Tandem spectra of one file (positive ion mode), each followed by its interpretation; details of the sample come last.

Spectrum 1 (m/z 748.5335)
{"masses": [122.0941, 123.0406, 137.0574, 157.0863, 181.0810, 195.0989, 197.0756, 209.0786, 211.0945, 251.1264, 255.1182, 277.1378, 295.1484, 318.2397, 329.1578, 335.1897, 385.1829, 387.1972, 401.2147, 403.1902, 415.1838, 421.2213, 425.2164, 443.2221, 445.2395, 745.4073, 745.4946, 748.5349], "heights": [15, 27, 25, 10, 29, 25, 10, 9, 8, 9, 17, 11, 13, 9, 11, 8, 13, 27, 9, 10, 12, 8, 9, 9, 8, 9, 10, 999], "annotation": ["C6H13NNa+", "", "C6H10NaO2+", "C8H13O3+", "", "C9H16NaO3+", "", "C9H14NaO4+", "", "C14H19O4+", "", "", "C23H19+", "C18H33NNaO2+", "C16H25O7+", "", "", "C17H32NaO8+", "", "", "", "", "C22H33O8+", "C20H36NaO9+", "C20H38NaO9+", "", "", "C41H75NNaO9+ (precursor)"]}
Call: The ion is C41H75NNaO9+. This ion alone may not settle the call. Elutes at 419 s.

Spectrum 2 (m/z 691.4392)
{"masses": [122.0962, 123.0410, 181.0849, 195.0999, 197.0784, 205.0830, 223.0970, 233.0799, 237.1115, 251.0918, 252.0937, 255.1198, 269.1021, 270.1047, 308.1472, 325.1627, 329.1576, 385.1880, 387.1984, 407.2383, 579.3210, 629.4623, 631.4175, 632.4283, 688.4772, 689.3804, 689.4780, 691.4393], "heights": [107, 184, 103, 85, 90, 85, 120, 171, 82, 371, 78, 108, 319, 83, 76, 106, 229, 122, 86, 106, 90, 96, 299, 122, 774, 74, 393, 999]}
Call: Ion C37H64NaO10+, likely [M+Na]+ of C37H64O10; structure open. Elutes at 423 s.

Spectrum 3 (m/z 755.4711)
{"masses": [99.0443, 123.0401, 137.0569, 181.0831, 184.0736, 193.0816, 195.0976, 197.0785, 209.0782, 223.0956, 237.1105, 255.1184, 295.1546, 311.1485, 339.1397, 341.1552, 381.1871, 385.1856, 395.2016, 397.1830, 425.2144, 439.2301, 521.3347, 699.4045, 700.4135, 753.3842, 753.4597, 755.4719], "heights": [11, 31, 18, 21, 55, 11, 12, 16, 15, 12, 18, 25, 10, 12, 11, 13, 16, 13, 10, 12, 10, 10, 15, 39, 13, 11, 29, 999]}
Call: Mass differences fit C4H8 to 699.4045. Fragments with one fitting formula: 99.0443 C5H7O2+. Formula: undetermined. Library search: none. Elutes at 424 s.

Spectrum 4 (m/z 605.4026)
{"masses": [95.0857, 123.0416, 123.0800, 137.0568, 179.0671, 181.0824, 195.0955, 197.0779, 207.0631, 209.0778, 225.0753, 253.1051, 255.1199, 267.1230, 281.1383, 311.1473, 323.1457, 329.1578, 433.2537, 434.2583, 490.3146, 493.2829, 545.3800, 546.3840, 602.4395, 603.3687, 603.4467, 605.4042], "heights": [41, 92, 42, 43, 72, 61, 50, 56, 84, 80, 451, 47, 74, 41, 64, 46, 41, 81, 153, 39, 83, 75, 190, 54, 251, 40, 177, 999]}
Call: Mass differences fit C2H4O2 to 545.3800. Fragments with one fitting formula: 95.0857 C7H11+. Formula: undetermined. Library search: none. Elutes at 427 s.

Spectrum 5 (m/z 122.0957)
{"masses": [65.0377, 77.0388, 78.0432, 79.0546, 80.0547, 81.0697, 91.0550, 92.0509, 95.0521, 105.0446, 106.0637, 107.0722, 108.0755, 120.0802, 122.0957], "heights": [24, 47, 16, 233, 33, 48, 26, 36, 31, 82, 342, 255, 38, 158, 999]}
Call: Ion C8H12N+, likely [M+H]+ of C8H11N; structure open. Elutes at 428 s.

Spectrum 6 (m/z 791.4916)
{"masses": [123.0400, 137.0566, 181.0822, 255.1176, 661.3564, 679.3658, 735.4279, 736.4314, 788.5377, 791.4917], "heights": [6, 6, 6, 6, 11, 6, 49, 21, 11, 999], "annotation": ["", "C6H10NaO2+", "C8H14NaO3+", "", "C34H54NaO11+", "C34H56NaO12+", "C38H64NaO12+ (C4H8 lost)", "", "", "C42H72NaO12+ (precursor)"]}
Call: Best ion formula, uncertain: C42H72NaO12+. A better scan would help confirm this. Elutes at 429 s.

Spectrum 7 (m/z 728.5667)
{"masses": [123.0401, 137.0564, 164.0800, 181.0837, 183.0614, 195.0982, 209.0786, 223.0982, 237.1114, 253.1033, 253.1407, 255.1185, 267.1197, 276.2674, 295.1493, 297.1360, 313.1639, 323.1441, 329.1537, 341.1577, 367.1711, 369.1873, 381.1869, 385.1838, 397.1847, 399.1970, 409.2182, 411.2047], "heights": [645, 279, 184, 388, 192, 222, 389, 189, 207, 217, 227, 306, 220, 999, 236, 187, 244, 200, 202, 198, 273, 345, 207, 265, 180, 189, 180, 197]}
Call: The ion is C41H78NO9+. A better scan would help confirm this. Elutes at 430 s.

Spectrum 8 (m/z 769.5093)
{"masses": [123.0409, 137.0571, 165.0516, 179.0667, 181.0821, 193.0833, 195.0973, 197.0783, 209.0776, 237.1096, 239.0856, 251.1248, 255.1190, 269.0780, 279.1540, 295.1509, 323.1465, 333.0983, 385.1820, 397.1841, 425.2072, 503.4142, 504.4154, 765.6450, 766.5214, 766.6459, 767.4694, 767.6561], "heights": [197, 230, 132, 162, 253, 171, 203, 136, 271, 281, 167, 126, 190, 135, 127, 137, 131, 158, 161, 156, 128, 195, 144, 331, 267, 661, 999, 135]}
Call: Best ion formula, uncertain: C42H73O12+. This ion alone may not settle the call. Much of the strong signal is not assigned to this ion. Elutes at 431 s.

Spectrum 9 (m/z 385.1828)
{"masses": [97.0632, 113.0583, 121.0625, 121.0997, 123.0407, 123.0795, 125.0181, 137.0558, 163.0736, 164.0809, 165.0520, 177.0888, 179.0662, 179.1050, 181.0827, 183.0622, 195.1013, 197.0779, 209.0756, 211.0965, 223.0982, 225.0719, 237.1079, 253.1038, 255.1195, 311.1407, 383.2091, 383.3477], "heights": [87, 107, 199, 154, 391, 206, 66, 197, 74, 143, 116, 96, 243, 143, 293, 613, 144, 109, 80, 80, 107, 129, 146, 92, 999, 102, 152, 85], "annotation": ["", "C6H9O2+", "C6H10NaO+", "", "", "", "", "", "", "", "C7H10NaO3+", "C9H14NaO2+", "", "", "C8H14NaO3+", "C7H12NaO4+", "C11H15O3+", "C8H14NaO4+", "", "C11H15O4+", "", "C9H14NaO5+", "C11H18NaO4+", "C11H18NaO5+", "C11H20NaO5+", "", "", ""]}
Call: Best ion formula, uncertain: C17H30NaO8+. Elutes at 431 s.

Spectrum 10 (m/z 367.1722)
{"masses": [83.0849, 107.0844, 121.0618, 121.1003, 123.0415, 123.0785, 137.0581, 139.0729, 165.0499, 177.0895, 179.0678, 181.0848, 183.0615, 193.0827, 209.0787, 223.0938, 235.0960, 237.1084, 249.1107, 279.1131, 284.2944, 285.2986, 293.1346, 295.1540, 307.1525, 365.1570, 365.1884, 367.1761], "heights": [72, 66, 154, 75, 226, 53, 112, 53, 73, 57, 139, 163, 96, 108, 224, 134, 59, 251, 59, 55, 999, 264, 52, 55, 55, 81, 78, 79], "annotation": ["C6H11+", "C8H11+", "C6H10NaO+", "C9H13+", "", "", "", "C6H12NaO2+", "", "C11H13O2+", "C8H12NaO3+", "C10H13O3+", "C7H12NaO4+", "C9H14NaO3+", "C9H14NaO4+", "C10H16NaO4+", "", "C11H18NaO4+", "C14H17O4+", "", "", "", "C14H22NaO5+ (C3H6O2 lost)", "C16H23O5+ (CH5NaO2 lost)", "C17H23O5+ (H5NaO2 lost)", "", "", ""]}
Call: Best ion formula, uncertain: C17H28NaO7+. The call may need more than this one scan. Elutes at 433 s.

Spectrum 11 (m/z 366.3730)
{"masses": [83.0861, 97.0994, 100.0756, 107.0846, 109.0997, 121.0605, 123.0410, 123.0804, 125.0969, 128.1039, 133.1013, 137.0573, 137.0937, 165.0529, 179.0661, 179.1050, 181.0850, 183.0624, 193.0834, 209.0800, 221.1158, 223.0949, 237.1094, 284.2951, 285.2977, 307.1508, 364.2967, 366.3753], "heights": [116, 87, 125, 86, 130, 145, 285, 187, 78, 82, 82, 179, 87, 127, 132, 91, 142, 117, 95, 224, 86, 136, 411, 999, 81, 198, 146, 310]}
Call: Best ion formula, uncertain: C24H48NO+. Elutes at 437 s.

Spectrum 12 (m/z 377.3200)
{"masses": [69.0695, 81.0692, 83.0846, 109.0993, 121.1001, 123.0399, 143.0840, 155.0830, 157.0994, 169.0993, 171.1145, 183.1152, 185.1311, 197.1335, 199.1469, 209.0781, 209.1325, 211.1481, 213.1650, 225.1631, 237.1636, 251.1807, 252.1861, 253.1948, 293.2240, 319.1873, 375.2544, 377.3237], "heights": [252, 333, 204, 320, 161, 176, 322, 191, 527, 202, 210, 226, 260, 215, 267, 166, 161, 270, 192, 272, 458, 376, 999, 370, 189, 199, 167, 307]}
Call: Best ion formula, uncertain: C28H41+. Elutes at 439 s.

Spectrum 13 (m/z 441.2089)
{"masses": [111.0798, 121.0607, 122.0957, 123.0405, 123.0786, 137.0582, 163.0727, 177.0870, 179.0687, 179.1026, 181.0822, 183.0646, 193.0818, 197.0775, 209.0776, 211.0906, 223.0937, 235.1306, 237.1081, 237.1468, 239.0895, 251.1241, 253.1394, 255.1176, 267.1205, 295.1522, 311.1484, 439.2279], "heights": [242, 485, 440, 999, 234, 387, 255, 239, 327, 266, 898, 313, 204, 518, 412, 206, 261, 305, 868, 535, 234, 528, 218, 522, 326, 243, 301, 395], "annotation": ["C7H11O+", "", "", "", "", "", "C8H12NaO2+", "C9H14NaO2+", "C10H11O3+", "", "C8H14NaO3+", "C9H11O4+", "", "C8H14NaO4+", "C9H14NaO4+", "", "C10H16NaO4+", "C12H20NaO3+", "C11H18NaO4+", "C14H21O3+", "", "C12H20NaO4+", "C12H22NaO4+", "", "C12H20NaO5+", "C16H23O5+", "C16H23O6+", ""]}
Call: Ion C20H34NaO9+, likely [M+Na]+ of C20H34O9; structure open. A better scan would help confirm this. Elutes at 439 s.

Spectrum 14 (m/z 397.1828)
{"masses": [109.1016, 121.0611, 122.0951, 123.0401, 123.0798, 137.0568, 145.1004, 163.0711, 165.0517, 179.0689, 179.1029, 181.0854, 183.0611, 191.0663, 193.0822, 197.0783, 205.0850, 207.0977, 209.0777, 210.0818, 223.0937, 237.1095, 267.1220, 337.1622, 394.3373, 395.2028, 395.2376, 395.3417], "heights": [168, 412, 202, 470, 378, 283, 157, 314, 176, 164, 390, 294, 348, 162, 250, 151, 147, 299, 999, 137, 727, 315, 443, 162, 440, 248, 200, 177], "annotation": ["C8H13+", "C6H10NaO+", "", "", "", "C6H10NaO2+", "C11H13+", "", "C7H10NaO3+", "C10H11O3+", "C9H16NaO2+", "C10H13O3+", "", "C9H12NaO3+", "C9H14NaO3+", "C8H14NaO4+", "C12H13O3+", "C10H16NaO3+", "C9H14NaO4+", "", "C10H16NaO4+", "C11H18NaO4+", "C14H19O5+", "C16H26NaO6+ (C2H4O2 lost)", "", "", "", ""]}
Call: Best ion formula, uncertain: C18H30NaO8+. A better scan would help confirm this. Elutes at 440 s.

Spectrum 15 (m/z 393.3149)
{"masses": [69.0693, 97.0642, 109.1003, 121.1012, 122.0937, 123.1166, 145.0984, 173.0948, 183.1168, 193.0833, 197.1312, 209.0766, 211.1479, 214.1358, 215.1402, 223.0930, 224.1544, 227.1436, 241.1572, 253.1577, 254.1630, 267.1747, 268.1817, 269.1851, 391.2095, 391.2493, 391.3198, 393.3151], "heights": [44, 40, 54, 57, 42, 54, 45, 75, 51, 38, 53, 43, 40, 43, 69, 61, 60, 64, 67, 208, 42, 94, 999, 292, 46, 70, 41, 486], "annotation": ["C5H9+", "C6H9O+", "C8H13+", "C9H13+", "", "C9H15+", "", "C12H13O+", "C14H15+", "", "C15H17+", "", "", "", "", "", "", "", "C17H21O+", "C18H21O+", "", "C19H23O+", "C19H24O+•", "", "", "", "", "C28H41O+ (precursor)"]}
Call: Ion C28H41O+, likely [M+H]+ of C28H40O; structure open. A better scan would help confirm this. Elutes at 442 s.
Ranked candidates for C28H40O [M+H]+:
  ergosta-4,6,8,22-tetraen-3-one, CC(C)C(C)C=CC(C)C1CCC2C3=C(CCC21C)C1(C)CCC(=O)C=C1C=C3, p=0.30
  something else, p=0.70

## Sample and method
Species: Mycochaetophora gentianae
Acquired on: impact HD
Preparation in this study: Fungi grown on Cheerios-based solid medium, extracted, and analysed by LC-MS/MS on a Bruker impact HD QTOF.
Material: fungal culture extract
Medium: Cheerios-based medium
Project: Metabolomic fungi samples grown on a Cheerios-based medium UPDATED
Keywords: Metabolomic, fungi, Microbes, Cheerios
